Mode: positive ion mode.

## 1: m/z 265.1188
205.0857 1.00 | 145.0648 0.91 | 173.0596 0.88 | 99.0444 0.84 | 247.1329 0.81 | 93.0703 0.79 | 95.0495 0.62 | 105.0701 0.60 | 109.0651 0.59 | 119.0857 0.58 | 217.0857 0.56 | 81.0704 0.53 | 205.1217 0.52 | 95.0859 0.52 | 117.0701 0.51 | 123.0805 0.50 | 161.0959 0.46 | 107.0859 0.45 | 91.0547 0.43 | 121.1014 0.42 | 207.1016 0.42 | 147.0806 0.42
Best ion formula, uncertain: C13H17N2O4+. Eluted at 4.2 min.
Annotated peaks: 207.1016: C12H15O3+; 205.0857: C12H13O3+; 173.0596: C11H9O2+; 161.0959: C11H13O+; 147.0806: C10H11O+; 145.0648: C10H9O+; 123.0805: C8H11O+; 121.1014: C9H13+; 119.0857: C9H11+; 117.0701: C9H9+; 109.0651: C7H9O+; 107.0859: C8H11+; 105.0701: C8H9+; 99.0444: C5H7O2+; 95.0859: C7H11+; 95.0495: C6H7O+; 93.0703: C7H9+; 91.0547: C7H7+; 81.0704: C6H9+

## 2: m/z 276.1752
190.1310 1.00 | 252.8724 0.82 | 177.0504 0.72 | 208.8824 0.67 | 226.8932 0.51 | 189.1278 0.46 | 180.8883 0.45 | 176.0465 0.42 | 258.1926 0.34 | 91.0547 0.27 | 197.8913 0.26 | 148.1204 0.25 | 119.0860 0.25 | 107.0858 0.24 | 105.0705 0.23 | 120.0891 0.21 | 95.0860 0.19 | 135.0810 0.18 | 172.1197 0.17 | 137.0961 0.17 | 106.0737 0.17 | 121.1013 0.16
Best ion formula, uncertain: C20H22N+. A better scan would help confirm this. Some main peaks are unassigned, so the spectrum may be mixed. Eluted at 4.2 min.

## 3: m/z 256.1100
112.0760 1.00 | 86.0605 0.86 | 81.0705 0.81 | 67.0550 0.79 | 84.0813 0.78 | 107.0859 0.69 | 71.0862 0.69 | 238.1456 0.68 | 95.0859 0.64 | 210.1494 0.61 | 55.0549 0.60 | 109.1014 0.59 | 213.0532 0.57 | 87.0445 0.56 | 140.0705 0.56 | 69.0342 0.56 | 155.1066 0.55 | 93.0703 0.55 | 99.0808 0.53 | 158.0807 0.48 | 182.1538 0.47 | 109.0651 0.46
Best ion formula, uncertain: C13H19ClNO2+. This spectrum alone may not be enough to confirm it. Eluted at 4.2 min.
Candidates for C13H18ClNO2 [M+H]+, with the chance of each: Radafaxine, CC1NC(C)(C)COC1(O)c1cccc(Cl)c1: 0.17; hydroxybupropion, CC(NC(C)(C)CO)C(=O)c1cccc(Cl)c1: 0.03; 2-(4-chlorophenyl)-3,5,5-trimethylmorpholin-2-ol, CC1NC(C)(C)COC1(O)c1ccc(Cl)cc1: 0.03; not listed: 0.77
Annotated peaks: 155.1066: C9H15O2+; 140.0705: C7H10NO2+; 112.0760: C6H10NO+; 109.1014: C8H13+; 109.0651: C7H9O+; 107.0859: C8H11+; 99.0808: C6H11O+; 95.0859: C7H11+; 93.0703: C7H9+; 87.0445: C4H7O2+; 86.0605: C4H8NO+; 84.0813: C5H10N+; 81.0705: C6H9+; 71.0862: C5H11+; 69.0342: C4H5O+; 67.0550: C5H7+; 55.0549: C4H7+

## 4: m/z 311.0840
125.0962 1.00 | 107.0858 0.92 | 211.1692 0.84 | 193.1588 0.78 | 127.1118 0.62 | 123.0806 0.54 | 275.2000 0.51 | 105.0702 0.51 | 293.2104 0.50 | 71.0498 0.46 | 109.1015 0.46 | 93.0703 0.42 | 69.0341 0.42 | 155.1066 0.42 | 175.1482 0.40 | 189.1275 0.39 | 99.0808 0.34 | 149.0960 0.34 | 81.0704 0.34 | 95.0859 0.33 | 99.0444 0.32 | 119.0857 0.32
[M+H]+ of C12H14N4O4S; probably Sulfadimethoxine, COc1cc(NS(=O)(=O)c2ccc(N)cc2)nc(OC)n1 or a near isomer. A better scan would help confirm this. Eluted at 4.2 min.
Candidates for C12H14N4O4S [M+H]+, with the chance of each: Sulfadimethoxine, COc1cc(NS(=O)(=O)c2ccc(N)cc2)nc(OC)n1: 0.31; Sulfadoxine, COc1ncnc(NS(=O)(=O)c2ccc(N)cc2)c1OC: 0.06; sulphamoprine, COc1cc(OC)nc(NS(=O)(=O)c2ccc(N)cc2)n1: 0.05; not listed: 0.58
Annotated peaks: 189.1275: C11H15N3+•; 155.1066: C9H15O2+; 149.0960: C10H13O+; 125.0962: C8H13O+; 123.0806: C8H11O+; 119.0857: C9H11+; 109.1015: C8H13+; 107.0858: C8H11+; 105.0702: C8H9+; 99.0808: C6H11O+; 99.0444: C5H7O2+; 95.0859: C7H11+; 93.0703: C7H9+; 81.0704: C6H9+; 71.0498: C4H7O+; 69.0341: C4H5O+

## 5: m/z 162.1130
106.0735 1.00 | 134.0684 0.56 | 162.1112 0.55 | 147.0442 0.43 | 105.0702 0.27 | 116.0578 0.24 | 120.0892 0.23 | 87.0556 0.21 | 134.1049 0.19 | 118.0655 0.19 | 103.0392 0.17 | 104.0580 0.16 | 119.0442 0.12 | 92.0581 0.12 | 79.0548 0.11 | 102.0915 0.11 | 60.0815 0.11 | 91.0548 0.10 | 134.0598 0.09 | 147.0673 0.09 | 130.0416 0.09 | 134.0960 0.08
The ion is C7H16NO3+. A better scan would help confirm this. Some main peaks are unassigned, so the spectrum may be mixed. Eluted at 4.2 min.

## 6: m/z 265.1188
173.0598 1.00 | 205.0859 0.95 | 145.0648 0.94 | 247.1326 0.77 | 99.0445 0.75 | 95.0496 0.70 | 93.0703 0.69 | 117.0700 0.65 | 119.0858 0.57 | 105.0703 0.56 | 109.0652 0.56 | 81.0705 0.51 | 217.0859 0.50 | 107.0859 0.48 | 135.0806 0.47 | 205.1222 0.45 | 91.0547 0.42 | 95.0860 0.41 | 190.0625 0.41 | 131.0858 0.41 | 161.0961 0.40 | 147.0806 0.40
Best ion formula, uncertain: C13H17N2O4+. Eluted at 4.2 min.
Annotated peaks: 205.0859: C12H13O3+; 190.0625: C11H10O3+•; 173.0598: C11H9O2+; 161.0961: C11H13O+; 147.0806: C10H11O+; 145.0648: C10H9O+; 135.0806: C9H11O+; 131.0858: C10H11+; 119.0858: C9H11+; 117.0700: C9H9+; 109.0652: C7H9O+; 107.0859: C8H11+; 105.0703: C8H9+; 99.0445: C5H7O2+; 95.0860: C7H11+; 95.0496: C6H7O+; 93.0703: C7H9+; 91.0547: C7H7+; 81.0705: C6H9+

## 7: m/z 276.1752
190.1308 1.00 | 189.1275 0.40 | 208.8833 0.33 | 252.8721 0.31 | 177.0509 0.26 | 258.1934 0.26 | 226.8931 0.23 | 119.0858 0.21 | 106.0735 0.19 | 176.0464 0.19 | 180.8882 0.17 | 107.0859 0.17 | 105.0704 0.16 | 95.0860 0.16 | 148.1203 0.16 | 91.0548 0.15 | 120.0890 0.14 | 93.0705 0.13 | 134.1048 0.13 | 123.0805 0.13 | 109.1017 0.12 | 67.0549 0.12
Best ion formula, uncertain: C20H22N+. A better scan would help confirm this. Some main peaks are unassigned, so the spectrum may be mixed. Eluted at 4.2 min.

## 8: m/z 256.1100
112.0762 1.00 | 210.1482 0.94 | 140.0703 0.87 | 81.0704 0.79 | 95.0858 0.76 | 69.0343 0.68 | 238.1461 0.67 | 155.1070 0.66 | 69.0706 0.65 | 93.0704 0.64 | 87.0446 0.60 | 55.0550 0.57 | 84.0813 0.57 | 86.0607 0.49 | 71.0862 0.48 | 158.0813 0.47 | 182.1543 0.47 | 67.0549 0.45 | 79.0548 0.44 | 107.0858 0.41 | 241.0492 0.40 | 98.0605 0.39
Small ions: 107.0858 C8H11+, 95.0858 C7H11+, 93.0704 C7H9+, 87.0446 C4H7O2+, 86.0607 C4H8NO+, 84.0813 C5H10N+, 81.0704 C6H9+, 79.0548 C6H7+, 71.0862 C5H11+, 69.0706 C5H9+, 69.0343 C4H5O+, 67.0549 C5H7+, 55.0550 C4H7+. Formula: undetermined. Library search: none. Eluted at 4.2 min.

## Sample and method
Source given for the study: chemicals
Acquired on: Q Exactive Plus
Sample: setting: Metal surface; material: hydroxybupropion; dose: 0.000005 uM; time: 45 min
Study: Swabbing Project Massive Documents data
Tags: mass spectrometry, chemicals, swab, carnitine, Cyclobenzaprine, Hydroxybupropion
